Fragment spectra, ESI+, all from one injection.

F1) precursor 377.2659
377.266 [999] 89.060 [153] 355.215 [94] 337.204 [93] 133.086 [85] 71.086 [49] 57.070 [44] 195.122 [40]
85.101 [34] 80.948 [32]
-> Small ions: 133.086 C6H13O3+, 89.060 C4H9O2+, 85.101 C6H13+, 71.086 C5H11+, 57.070 C4H9+. Often a marker: 133.086 (polyethylene glycol unit), 89.060 (polyethylene glycol unit); isomers are possible. tR 7.2 min.

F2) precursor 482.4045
89.060 [999] 133.086 [553] 71.086 [330] [C5H11+] 283.174 [295] [C12H27O7+] 57.070 [252] [C4H9+] 85.101 [197] [C6H13+] 177.112 [168] 126.022 [116]
90.977 [115] 465.380 [102]
-> Ion C25H56NO7+, likely [M+NH4]+ of C25H52O7; structure open. tR 7.2 min.
Structure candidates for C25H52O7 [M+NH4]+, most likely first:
28% CCCCCCCCCCCCCOCCOCCOCCOCCOCCOCCO
6% CCCCCCCCCCCC(C)OCCOCCOCCOCCOCCOCCO (in silico)
66% not listed

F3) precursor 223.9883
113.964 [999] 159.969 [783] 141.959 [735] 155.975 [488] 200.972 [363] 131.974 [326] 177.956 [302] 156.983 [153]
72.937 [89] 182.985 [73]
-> Likely inorganic or metal-containing ion. tR 7.2 min.

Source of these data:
Source: Mus musculus
Acquired on: Q Exactive
Preparation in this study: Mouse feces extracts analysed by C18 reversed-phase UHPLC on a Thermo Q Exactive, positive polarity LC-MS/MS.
Material: feces
Medium: high-fat diet
Data set: SEED - Fpr1
Tags: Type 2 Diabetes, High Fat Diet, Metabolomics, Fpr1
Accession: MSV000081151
